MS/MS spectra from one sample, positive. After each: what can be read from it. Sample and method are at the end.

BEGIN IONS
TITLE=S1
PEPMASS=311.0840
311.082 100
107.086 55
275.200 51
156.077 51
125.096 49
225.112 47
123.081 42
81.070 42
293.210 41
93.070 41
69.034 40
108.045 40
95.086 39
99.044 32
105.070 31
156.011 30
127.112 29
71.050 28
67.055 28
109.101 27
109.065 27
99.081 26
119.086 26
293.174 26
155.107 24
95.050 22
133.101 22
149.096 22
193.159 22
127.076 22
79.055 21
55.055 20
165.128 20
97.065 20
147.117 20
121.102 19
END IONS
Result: [M+H]+ of C12H14N4O4S; probably Sulfadimethoxine, COc1cc(NS(=O)(=O)c2ccc(N)cc2)nc(OC)n1 or a near isomer. This scan alone may not settle the call. Estimated probability 0.84. Eluted at 4.0 min.
Peak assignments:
  55.055 C4H7+
  67.055 C5H7+
  69.034 C4H5O+
  71.050 C4H7O+
  79.055 C6H7+
  81.070 C6H9+
  93.070 C7H9+
  95.050 C6H7O+
  95.086 C7H11+
  97.065 C6H9O+
  99.044 C5H7O2+
  99.081 C6H11O+
  105.070 C8H9+
  107.086 C8H11+
  108.045 C6H6NO+
  109.065 C7H9O+
  109.101 C8H13+
  119.086 C9H11+ (C3H4N4O4S lost)
  123.081 C8H11O+ (C4H4N4O3S lost)
  125.096 C8H13O+ (C4H2N4O3S lost)
  127.076 C7H11O2+ (C5H4N4O2S lost)
  133.101 C10H13+ (C2H2N4O4S lost)
  149.096 C10H13O+ (C2H2N4O3S lost)
  155.107 C9H15O2+ (C3N4O2S lost)
  156.011 C6H6NO2S+ (C6H9N3O2 lost)
  156.077 C6H10N3O2+ (C6H5NO2S lost)
  225.112 C10H15N3O3+•
  311.082 precursor
Chance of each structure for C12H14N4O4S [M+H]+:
  35% Sulfadimethoxine, COc1cc(NS(=O)(=O)c2ccc(N)cc2)nc(OC)n1
  7% Sulfadoxine, COc1ncnc(NS(=O)(=O)c2ccc(N)cc2)c1OC
  5% sulphamoprine, COc1cc(OC)nc(NS(=O)(=O)c2ccc(N)cc2)n1
  53% none of these

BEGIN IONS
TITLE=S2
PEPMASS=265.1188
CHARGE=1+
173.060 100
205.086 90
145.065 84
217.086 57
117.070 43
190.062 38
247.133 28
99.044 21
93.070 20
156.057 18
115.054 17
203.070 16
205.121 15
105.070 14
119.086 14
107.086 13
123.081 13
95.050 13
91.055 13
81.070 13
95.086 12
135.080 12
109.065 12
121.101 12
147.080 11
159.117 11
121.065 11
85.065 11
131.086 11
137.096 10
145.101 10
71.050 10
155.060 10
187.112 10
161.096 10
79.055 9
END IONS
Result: Tentative composition C13H17N2O4+. Estimated probability 0.60. Eluted at 4.0 min.
Peak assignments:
  71.050 C4H7O+ (C9H10N2O3 lost)
  79.055 C6H7+ (C7H10N2O4 lost)
  81.070 C6H9+ (C7H8N2O4 lost)
  85.065 C5H9O+ (C8H8N2O3 lost)
  91.055 C7H7+ (C6H10N2O4 lost)
  93.070 C7H9+ (C6H8N2O4 lost)
  95.050 C6H7O+ (C7H10N2O3 lost)
  95.086 C7H11+ (C6H6N2O4 lost)
  99.044 C5H7O2+ (C8H10N2O2 lost)
  105.070 C8H9+ (C5H8N2O4 lost)
  107.086 C8H11+ (C5H6N2O4 lost)
  109.065 C7H9O+ (C6H8N2O3 lost)
  115.054 C9H7+ (C4H10N2O4 lost)
  117.070 C9H9+ (C4H8N2O4 lost)
  119.086 C9H11+ (C4H6N2O4 lost)
  121.065 C8H9O+ (C5H8N2O3 lost)
  123.081 C8H11O+ (C5H6N2O3 lost)
  131.086 C10H11+ (C3H6N2O4 lost)
  135.080 C9H11O+ (C4H6N2O3 lost)
  137.096 C9H13O+ (C4H4N2O3 lost)
  145.065 C10H9O+ (C3H8N2O3 lost)
  145.101 C11H13+ (C2H4N2O4 lost)
  147.080 C10H11O+ (C3H6N2O3 lost)
  155.060 C10H7N2+ (C3H10O4 lost)
  156.057 C11H8O+•
  159.117 C12H15+ (CH2N2O4 lost)
  161.096 C11H13O+ (C2H4N2O3 lost)
  173.060 C11H9O2+ (C2H8N2O2 lost)
  190.062 C11H10O3+•
  203.070 C12H11O3+ (CH6N2O lost)
  205.086 C12H13O3+ (CH4N2O lost)

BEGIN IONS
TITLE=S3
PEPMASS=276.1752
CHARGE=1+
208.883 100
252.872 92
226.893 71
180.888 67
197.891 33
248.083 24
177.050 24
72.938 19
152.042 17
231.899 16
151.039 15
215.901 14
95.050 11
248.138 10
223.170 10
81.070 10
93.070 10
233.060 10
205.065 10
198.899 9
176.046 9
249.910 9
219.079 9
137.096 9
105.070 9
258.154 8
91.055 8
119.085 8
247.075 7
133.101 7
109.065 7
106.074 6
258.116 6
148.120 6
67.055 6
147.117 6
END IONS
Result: Tentative composition C20H22N+. Some main peaks are unassigned, so the spectrum may be mixed. Eluted at 4.0 min.

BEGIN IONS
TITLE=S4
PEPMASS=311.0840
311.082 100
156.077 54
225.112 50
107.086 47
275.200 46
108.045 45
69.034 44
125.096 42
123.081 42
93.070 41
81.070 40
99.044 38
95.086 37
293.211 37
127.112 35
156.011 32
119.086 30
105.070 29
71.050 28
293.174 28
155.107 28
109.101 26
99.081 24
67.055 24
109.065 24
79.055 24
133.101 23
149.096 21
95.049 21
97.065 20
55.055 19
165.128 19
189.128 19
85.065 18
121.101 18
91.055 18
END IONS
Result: [M+H]+ of C12H14N4O4S; probably Sulfadimethoxine, COc1cc(NS(=O)(=O)c2ccc(N)cc2)nc(OC)n1 or a near isomer. This scan alone may not settle the call. Estimated probability 0.81. Eluted at 4.0 min.
Peak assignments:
  55.055 C4H7+
  67.055 C5H7+
  69.034 C4H5O+
  71.050 C4H7O+
  79.055 C6H7+
  81.070 C6H9+
  85.065 C5H9O+
  91.055 C7H7+
  93.070 C7H9+
  95.049 C6H7O+
  95.086 C7H11+
  97.065 C6H9O+
  99.044 C5H7O2+
  99.081 C6H11O+
  105.070 C8H9+
  107.086 C8H11+
  108.045 C6H6NO+
  109.065 C7H9O+
  109.101 C8H13+
  119.086 C9H11+ (C3H4N4O4S lost)
  123.081 C8H11O+ (C4H4N4O3S lost)
  125.096 C8H13O+ (C4H2N4O3S lost)
  133.101 C10H13+ (C2H2N4O4S lost)
  149.096 C10H13O+ (C2H2N4O3S lost)
  155.107 C9H15O2+ (C3N4O2S lost)
  156.011 C6H6NO2S+ (C6H9N3O2 lost)
  156.077 C6H10N3O2+ (C6H5NO2S lost)
  189.128 C11H15N3+•
  225.112 C10H15N3O3+•
  311.082 precursor
Chance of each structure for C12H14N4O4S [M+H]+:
  35% Sulfadimethoxine, COc1cc(NS(=O)(=O)c2ccc(N)cc2)nc(OC)n1
  7% Sulfadoxine, COc1ncnc(NS(=O)(=O)c2ccc(N)cc2)c1OC
  5% sulphamoprine, COc1cc(OC)nc(NS(=O)(=O)c2ccc(N)cc2)n1
  53% none of these

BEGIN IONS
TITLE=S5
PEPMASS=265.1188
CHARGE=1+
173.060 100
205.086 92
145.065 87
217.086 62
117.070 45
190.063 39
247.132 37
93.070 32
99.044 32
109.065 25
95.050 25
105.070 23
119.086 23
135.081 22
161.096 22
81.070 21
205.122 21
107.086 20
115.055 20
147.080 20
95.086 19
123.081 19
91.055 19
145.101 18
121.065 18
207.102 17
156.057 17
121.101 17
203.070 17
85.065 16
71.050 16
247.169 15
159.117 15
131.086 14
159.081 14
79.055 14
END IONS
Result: Tentative composition C13H17N2O4+. Estimated probability 0.60. Eluted at 4.0 min.
Peak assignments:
  71.050 C4H7O+ (C9H10N2O3 lost)
  79.055 C6H7+ (C7H10N2O4 lost)
  81.070 C6H9+ (C7H8N2O4 lost)
  85.065 C5H9O+ (C8H8N2O3 lost)
  91.055 C7H7+ (C6H10N2O4 lost)
  93.070 C7H9+ (C6H8N2O4 lost)
  95.050 C6H7O+ (C7H10N2O3 lost)
  95.086 C7H11+ (C6H6N2O4 lost)
  99.044 C5H7O2+ (C8H10N2O2 lost)
  105.070 C8H9+ (C5H8N2O4 lost)
  107.086 C8H11+ (C5H6N2O4 lost)
  109.065 C7H9O+ (C6H8N2O3 lost)
  115.055 C9H7+ (C4H10N2O4 lost)
  117.070 C9H9+ (C4H8N2O4 lost)
  119.086 C9H11+ (C4H6N2O4 lost)
  121.065 C8H9O+ (C5H8N2O3 lost)
  123.081 C8H11O+ (C5H6N2O3 lost)
  131.086 C10H11+ (C3H6N2O4 lost)
  135.081 C9H11O+ (C4H6N2O3 lost)
  145.065 C10H9O+ (C3H8N2O3 lost)
  145.101 C11H13+ (C2H4N2O4 lost)
  147.080 C10H11O+ (C3H6N2O3 lost)
  156.057 C11H8O+•
  159.081 C11H11O+ (C2H6N2O3 lost)
  159.117 C12H15+ (CH2N2O4 lost)
  161.096 C11H13O+ (C2H4N2O3 lost)
  173.060 C11H9O2+ (C2H8N2O2 lost)
  190.063 C11H10O3+•
  203.070 C12H11O3+ (CH6N2O lost)
  205.086 C12H13O3+ (CH4N2O lost)
  207.102 C12H15O3+ (CH2N2O lost)

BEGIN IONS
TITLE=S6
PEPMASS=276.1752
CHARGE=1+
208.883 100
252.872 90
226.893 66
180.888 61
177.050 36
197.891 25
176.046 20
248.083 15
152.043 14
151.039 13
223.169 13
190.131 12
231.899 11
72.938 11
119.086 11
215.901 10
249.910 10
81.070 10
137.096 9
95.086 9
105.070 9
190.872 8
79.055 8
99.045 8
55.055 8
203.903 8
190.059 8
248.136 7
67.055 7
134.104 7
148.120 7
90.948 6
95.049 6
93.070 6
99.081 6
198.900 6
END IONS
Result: Tentative composition C20H22N+. Some main peaks are unassigned, so the spectrum may be mixed. Eluted at 4.1 min.

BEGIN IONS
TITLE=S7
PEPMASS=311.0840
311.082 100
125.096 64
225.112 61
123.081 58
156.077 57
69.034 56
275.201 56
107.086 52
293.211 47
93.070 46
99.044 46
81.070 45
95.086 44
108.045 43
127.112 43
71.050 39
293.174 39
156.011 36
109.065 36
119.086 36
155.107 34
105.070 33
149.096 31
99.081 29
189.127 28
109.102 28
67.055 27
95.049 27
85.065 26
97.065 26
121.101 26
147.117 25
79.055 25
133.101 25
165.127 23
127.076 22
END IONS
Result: [M+H]+ of C12H14N4O4S; probably Sulfadimethoxine, COc1cc(NS(=O)(=O)c2ccc(N)cc2)nc(OC)n1 or a near isomer. This scan alone may not settle the call. Estimated probability 0.77. Eluted at 4.1 min.
Peak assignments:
  67.055 C5H7+
  69.034 C4H5O+
  71.050 C4H7O+
  79.055 C6H7+
  81.070 C6H9+
  85.065 C5H9O+
  93.070 C7H9+
  95.049 C6H7O+
  95.086 C7H11+
  97.065 C6H9O+
  99.044 C5H7O2+
  99.081 C6H11O+
  105.070 C8H9+
  107.086 C8H11+
  108.045 C6H6NO+
  109.065 C7H9O+
  109.102 C8H13+
  119.086 C9H11+ (C3H4N4O4S lost)
  123.081 C8H11O+ (C4H4N4O3S lost)
  125.096 C8H13O+ (C4H2N4O3S lost)
  127.076 C7H11O2+ (C5H4N4O2S lost)
  133.101 C10H13+ (C2H2N4O4S lost)
  149.096 C10H13O+ (C2H2N4O3S lost)
  155.107 C9H15O2+ (C3N4O2S lost)
  156.011 C6H6NO2S+ (C6H9N3O2 lost)
  156.077 C6H10N3O2+ (C6H5NO2S lost)
  165.127 C9H15N3+•
  189.127 C11H15N3+•
  225.112 C10H15N3O3+•
  311.082 precursor
Chance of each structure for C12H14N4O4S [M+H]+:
  35% Sulfadimethoxine, COc1cc(NS(=O)(=O)c2ccc(N)cc2)nc(OC)n1
  7% Sulfadoxine, COc1ncnc(NS(=O)(=O)c2ccc(N)cc2)c1OC
  5% sulphamoprine, COc1cc(OC)nc(NS(=O)(=O)c2ccc(N)cc2)n1
  53% none of these

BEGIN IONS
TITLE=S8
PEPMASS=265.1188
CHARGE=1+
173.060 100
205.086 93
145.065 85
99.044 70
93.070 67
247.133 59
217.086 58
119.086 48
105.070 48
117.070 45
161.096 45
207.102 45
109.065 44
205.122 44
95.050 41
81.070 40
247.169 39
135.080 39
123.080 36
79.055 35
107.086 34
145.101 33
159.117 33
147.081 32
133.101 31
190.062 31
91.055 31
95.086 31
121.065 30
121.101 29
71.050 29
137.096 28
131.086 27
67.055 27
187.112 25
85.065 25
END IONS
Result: Tentative composition C13H17N2O4+. Estimated probability 0.60. Eluted at 4.1 min.
Peak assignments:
  67.055 C5H7+ (C8H10N2O4 lost)
  71.050 C4H7O+ (C9H10N2O3 lost)
  79.055 C6H7+ (C7H10N2O4 lost)
  81.070 C6H9+ (C7H8N2O4 lost)
  85.065 C5H9O+ (C8H8N2O3 lost)
  91.055 C7H7+ (C6H10N2O4 lost)
  93.070 C7H9+ (C6H8N2O4 lost)
  95.050 C6H7O+ (C7H10N2O3 lost)
  95.086 C7H11+ (C6H6N2O4 lost)
  99.044 C5H7O2+ (C8H10N2O2 lost)
  105.070 C8H9+ (C5H8N2O4 lost)
  107.086 C8H11+ (C5H6N2O4 lost)
  109.065 C7H9O+ (C6H8N2O3 lost)
  117.070 C9H9+ (C4H8N2O4 lost)
  119.086 C9H11+ (C4H6N2O4 lost)
  121.065 C8H9O+ (C5H8N2O3 lost)
  123.080 C8H11O+ (C5H6N2O3 lost)
  131.086 C10H11+ (C3H6N2O4 lost)
  133.101 C10H13+ (C3H4N2O4 lost)
  135.080 C9H11O+ (C4H6N2O3 lost)
  137.096 C9H13O+ (C4H4N2O3 lost)
  145.065 C10H9O+ (C3H8N2O3 lost)
  145.101 C11H13+ (C2H4N2O4 lost)
  147.081 C10H11O+ (C3H6N2O3 lost)
  159.117 C12H15+ (CH2N2O4 lost)
  161.096 C11H13O+ (C2H4N2O3 lost)
  173.060 C11H9O2+ (C2H8N2O2 lost)
  190.062 C11H10O3+•
  205.086 C12H13O3+ (CH4N2O lost)
  207.102 C12H15O3+ (CH2N2O lost)

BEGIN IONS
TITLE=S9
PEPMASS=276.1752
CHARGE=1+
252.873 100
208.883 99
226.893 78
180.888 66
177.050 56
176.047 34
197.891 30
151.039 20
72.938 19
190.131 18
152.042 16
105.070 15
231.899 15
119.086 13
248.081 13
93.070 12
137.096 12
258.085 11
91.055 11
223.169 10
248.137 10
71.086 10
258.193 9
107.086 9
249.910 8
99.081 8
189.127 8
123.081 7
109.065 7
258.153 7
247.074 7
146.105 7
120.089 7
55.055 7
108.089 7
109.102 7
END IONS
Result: Tentative composition C20H22N+. Some main peaks are unassigned, so the spectrum may be mixed. Eluted at 4.1 min.

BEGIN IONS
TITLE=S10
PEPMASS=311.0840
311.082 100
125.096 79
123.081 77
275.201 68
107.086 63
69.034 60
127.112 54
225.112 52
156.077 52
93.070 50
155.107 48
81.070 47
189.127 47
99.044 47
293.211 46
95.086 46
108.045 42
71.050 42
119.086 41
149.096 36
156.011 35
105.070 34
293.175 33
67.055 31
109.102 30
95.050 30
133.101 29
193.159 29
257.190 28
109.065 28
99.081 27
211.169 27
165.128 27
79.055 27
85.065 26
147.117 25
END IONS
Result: [M+H]+ of C12H14N4O4S; probably Sulfadimethoxine, COc1cc(NS(=O)(=O)c2ccc(N)cc2)nc(OC)n1 or a near isomer. This scan alone may not settle the call. Estimated probability 0.82. Eluted at 4.1 min.
Peak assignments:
  67.055 C5H7+
  69.034 C4H5O+
  71.050 C4H7O+
  79.055 C6H7+
  81.070 C6H9+
  85.065 C5H9O+
  93.070 C7H9+
  95.050 C6H7O+
  95.086 C7H11+
  99.044 C5H7O2+
  99.081 C6H11O+
  105.070 C8H9+
  107.086 C8H11+
  108.045 C6H6NO+
  109.065 C7H9O+
  109.102 C8H13+
  119.086 C9H11+ (C3H4N4O4S lost)
  123.081 C8H11O+ (C4H4N4O3S lost)
  125.096 C8H13O+ (C4H2N4O3S lost)
  133.101 C10H13+ (C2H2N4O4S lost)
  149.096 C10H13O+ (C2H2N4O3S lost)
  155.107 C9H15O2+ (C3N4O2S lost)
  156.011 C6H6NO2S+ (C6H9N3O2 lost)
  156.077 C6H10N3O2+ (C6H5NO2S lost)
  189.127 C11H15N3+•
  225.112 C10H15N3O3+•
  311.082 precursor
Chance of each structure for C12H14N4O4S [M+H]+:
  35% Sulfadimethoxine, COc1cc(NS(=O)(=O)c2ccc(N)cc2)nc(OC)n1
  7% Sulfadoxine, COc1ncnc(NS(=O)(=O)c2ccc(N)cc2)c1OC
  5% sulphamoprine, COc1cc(OC)nc(NS(=O)(=O)c2ccc(N)cc2)n1
  53% none of these

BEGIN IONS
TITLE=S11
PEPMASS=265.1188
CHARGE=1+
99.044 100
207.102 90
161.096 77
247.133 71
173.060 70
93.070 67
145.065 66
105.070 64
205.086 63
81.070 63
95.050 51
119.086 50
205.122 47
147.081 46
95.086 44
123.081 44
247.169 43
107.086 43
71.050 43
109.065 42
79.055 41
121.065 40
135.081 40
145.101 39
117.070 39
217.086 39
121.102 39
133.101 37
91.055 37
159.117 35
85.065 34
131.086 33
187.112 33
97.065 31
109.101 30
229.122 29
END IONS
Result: Likely Phenylacetylglutamine, NC(=O)CCC(NC(=O)Cc1ccccc1)C(=O)O (C13H16N2O4, [M+H]+). This scan alone may not settle the call. Estimated probability 0.75. Eluted at 4.1 min.
Peak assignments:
  71.050 C4H7O+ (C9H10N2O3 lost)
  79.055 C6H7+ (piece *c1ccccc1)
  81.070 C6H9+ (C7H8N2O4 lost)
  85.065 C5H9O+ (C8H8N2O3 lost)
  91.055 C7H7+ benzyl/tropylium
  93.070 C7H9+ (piece *Cc1ccccc1)
  95.050 C6H7O+ (C7H10N2O3 lost)
  95.086 C7H11+ (C6H6N2O4 lost)
  97.065 C6H9O+ (C7H8N2O3 lost)
  99.044 C5H7O2+ (C8H10N2O2 lost)
  105.070 C8H9+ (C5H8N2O4 lost)
  107.086 C8H11+ (C5H6N2O4 lost)
  109.065 C7H9O+ (C6H8N2O3 lost)
  109.101 C8H13+ (C5H4N2O4 lost)
  117.070 C9H9+ (C4H8N2O4 lost)
  119.086 C9H11+ (C4H6N2O4 lost)
  121.065 C8H9O+ (piece *C(=O)Cc1ccccc1)
  123.081 C8H11O+ (C5H6N2O3 lost)
  131.086 C10H11+ (C3H6N2O4 lost)
  133.101 C10H13+ (C3H4N2O4 lost)
  135.081 C9H11O+ (C4H6N2O3 lost)
  145.065 C10H9O+ (C3H8N2O3 lost)
  145.101 C11H13+ (C2H4N2O4 lost)
  147.081 C10H11O+ (C3H6N2O3 lost)
  159.117 C12H15+ (CH2N2O4 lost)
  161.096 C11H13O+ (C2H4N2O3 lost)
  173.060 C11H9O2+ (C2H8N2O2 lost)
  205.086 C12H13O3+ (CH4N2O lost)
  207.102 C12H15O3+ (CH2N2O lost)
Chance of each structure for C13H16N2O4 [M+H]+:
  75% Phenylacetylglutamine, NC(=O)CCC(NC(=O)Cc1ccccc1)C(=O)O
  4% (2-phenylacetyl) (2S)-2,5-diamino-5-oxopentanoate, NC(=O)CCC(N)C(=O)OC(=O)Cc1ccccc1
  21% none of these

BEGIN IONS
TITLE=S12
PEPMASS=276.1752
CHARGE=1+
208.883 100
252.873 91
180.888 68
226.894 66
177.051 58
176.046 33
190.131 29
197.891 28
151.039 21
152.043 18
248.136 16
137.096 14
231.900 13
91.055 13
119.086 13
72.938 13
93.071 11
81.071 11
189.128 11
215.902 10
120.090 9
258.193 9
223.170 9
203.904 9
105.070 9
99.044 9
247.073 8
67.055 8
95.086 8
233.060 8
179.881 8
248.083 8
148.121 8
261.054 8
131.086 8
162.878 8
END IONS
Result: Tentative composition C20H22N+. This scan alone may not settle the call. Some main peaks are unassigned, so the spectrum may be mixed. Eluted at 4.1 min.

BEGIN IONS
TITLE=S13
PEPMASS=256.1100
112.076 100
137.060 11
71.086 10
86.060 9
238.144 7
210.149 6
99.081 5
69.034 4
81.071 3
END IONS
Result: Tentative composition C13H19ClNO2+. This spectrum alone may not be enough to confirm it. Estimated probability 0.51. Eluted at 4.1 min.
Peak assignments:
  69.034 C4H5O+ (C9H14ClNO lost)
  71.086 C5H11+ (C8H8ClNO2 lost)
  86.060 C4H8NO+ (C9H11ClO lost)
  99.081 C6H11O+ (C7H8ClNO lost)
  112.076 C6H10NO+ (C7H9ClO lost)
  137.060 C8H9O2+ (C5H10ClN lost)
Chance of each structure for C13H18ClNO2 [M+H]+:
  12% Radafaxine, CC1NC(C)(C)COC1(O)c1cccc(Cl)c1
  3% hydroxybupropion, CC(NC(C)(C)CO)C(=O)c1cccc(Cl)c1
  85% none of these

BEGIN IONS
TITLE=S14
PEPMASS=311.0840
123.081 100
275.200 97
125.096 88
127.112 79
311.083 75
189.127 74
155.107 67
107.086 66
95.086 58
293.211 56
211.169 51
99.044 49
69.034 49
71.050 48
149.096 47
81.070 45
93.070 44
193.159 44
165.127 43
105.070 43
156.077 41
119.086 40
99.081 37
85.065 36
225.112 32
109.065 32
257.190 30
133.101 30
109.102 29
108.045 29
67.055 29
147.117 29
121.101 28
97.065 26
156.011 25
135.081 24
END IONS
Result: [M+H]+ of C12H14N4O4S; probably Sulfadimethoxine, COc1cc(NS(=O)(=O)c2ccc(N)cc2)nc(OC)n1 or a near isomer. This scan alone may not settle the call. Estimated probability 0.75. Eluted at 4.1 min.
Peak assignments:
  67.055 C5H7+
  69.034 C4H5O+
  71.050 C4H7O+
  81.070 C6H9+
  85.065 C5H9O+
  93.070 C7H9+
  95.086 C7H11+
  97.065 C6H9O+
  99.044 C5H7O2+
  99.081 C6H11O+
  105.070 C8H9+
  107.086 C8H11+
  108.045 C6H6NO+
  109.065 C7H9O+
  109.102 C8H13+
  119.086 C9H11+ (C3H4N4O4S lost)
  123.081 C8H11O+ (C4H4N4O3S lost)
  125.096 C8H13O+ (C4H2N4O3S lost)
  133.101 C10H13+ (C2H2N4O4S lost)
  135.081 C9H11O+ (C3H4N4O3S lost)
  149.096 C10H13O+ (C2H2N4O3S lost)
  155.107 C9H15O2+ (C3N4O2S lost)
  156.011 C6H6NO2S+ (C6H9N3O2 lost)
  156.077 C6H10N3O2+ (C6H5NO2S lost)
  165.127 C9H15N3+•
  189.127 C11H15N3+•
  225.112 C10H15N3O3+•
  311.083 precursor
Chance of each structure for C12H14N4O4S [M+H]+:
  31% Sulfadimethoxine, COc1cc(NS(=O)(=O)c2ccc(N)cc2)nc(OC)n1
  6% Sulfadoxine, COc1ncnc(NS(=O)(=O)c2ccc(N)cc2)c1OC
  5% sulphamoprine, COc1cc(OC)nc(NS(=O)(=O)c2ccc(N)cc2)n1
  58% none of these

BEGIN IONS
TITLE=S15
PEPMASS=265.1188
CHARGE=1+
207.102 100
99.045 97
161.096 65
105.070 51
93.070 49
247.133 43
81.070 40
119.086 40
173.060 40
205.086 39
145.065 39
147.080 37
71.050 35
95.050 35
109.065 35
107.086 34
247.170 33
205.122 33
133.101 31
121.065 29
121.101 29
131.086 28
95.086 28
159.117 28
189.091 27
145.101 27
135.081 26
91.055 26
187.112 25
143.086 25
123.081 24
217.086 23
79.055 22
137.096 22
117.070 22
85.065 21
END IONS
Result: Likely Phenylacetylglutamine, NC(=O)CCC(NC(=O)Cc1ccccc1)C(=O)O (C13H16N2O4, [M+H]+). This scan alone may not settle the call. Estimated probability 0.75. Eluted at 4.1 min.
Peak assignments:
  71.050 C4H7O+ (C9H10N2O3 lost)
  79.055 C6H7+ (piece *c1ccccc1)
  81.070 C6H9+ (C7H8N2O4 lost)
  85.065 C5H9O+ (C8H8N2O3 lost)
  91.055 C7H7+ benzyl/tropylium
  93.070 C7H9+ (piece *Cc1ccccc1)
  95.050 C6H7O+ (C7H10N2O3 lost)
  95.086 C7H11+ (C6H6N2O4 lost)
  99.045 C5H7O2+ (C8H10N2O2 lost)
  105.070 C8H9+ (C5H8N2O4 lost)
  107.086 C8H11+ (C5H6N2O4 lost)
  109.065 C7H9O+ (C6H8N2O3 lost)
  117.070 C9H9+ (C4H8N2O4 lost)
  119.086 C9H11+ (C4H6N2O4 lost)
  121.065 C8H9O+ (piece *C(=O)Cc1ccccc1)
  123.081 C8H11O+ (C5H6N2O3 lost)
  131.086 C10H11+ (C3H6N2O4 lost)
  133.101 C10H13+ (C3H4N2O4 lost)
  135.081 C9H11O+ (C4H6N2O3 lost)
  137.096 C9H13O+ (C4H4N2O3 lost)
  143.086 C11H11+ (C2H6N2O4 lost)
  145.065 C10H9O+ (C3H8N2O3 lost)
  145.101 C11H13+ (C2H4N2O4 lost)
  147.080 C10H11O+ (C3H6N2O3 lost)
  159.117 C12H15+ (CH2N2O4 lost)
  161.096 C11H13O+ (C2H4N2O3 lost)
  173.060 C11H9O2+ (C2H8N2O2 lost)
  189.091 C12H13O2+ (CH4N2O2 lost)
  205.086 C12H13O3+ (CH4N2O lost)
  207.102 C12H15O3+ (CH2N2O lost)
Chance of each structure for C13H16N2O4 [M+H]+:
  75% Phenylacetylglutamine, NC(=O)CCC(NC(=O)Cc1ccccc1)C(=O)O
  4% (2-phenylacetyl) (2S)-2,5-diamino-5-oxopentanoate, NC(=O)CCC(N)C(=O)OC(=O)Cc1ccccc1
  21% none of these

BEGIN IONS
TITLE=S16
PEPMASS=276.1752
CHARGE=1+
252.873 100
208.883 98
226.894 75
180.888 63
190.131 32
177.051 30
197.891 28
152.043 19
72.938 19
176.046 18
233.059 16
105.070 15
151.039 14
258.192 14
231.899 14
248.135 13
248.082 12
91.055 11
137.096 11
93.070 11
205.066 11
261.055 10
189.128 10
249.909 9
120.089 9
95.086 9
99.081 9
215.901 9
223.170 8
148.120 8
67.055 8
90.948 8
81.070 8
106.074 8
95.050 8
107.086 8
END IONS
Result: Tentative composition C20H22N+. Some main peaks are unassigned, so the spectrum may be mixed. Eluted at 4.1 min.

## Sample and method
Source given for the study: chemicals
Mass spectrometer: Q Exactive Plus
Preparation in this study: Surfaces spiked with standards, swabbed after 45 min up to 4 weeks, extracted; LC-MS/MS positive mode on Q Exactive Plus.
Material: cyclobenzaprine
Dose: 0.00005 uM
Setting: Metal surface
Time: 10080 min
Dataset: Swabbing Project Massive Documents data
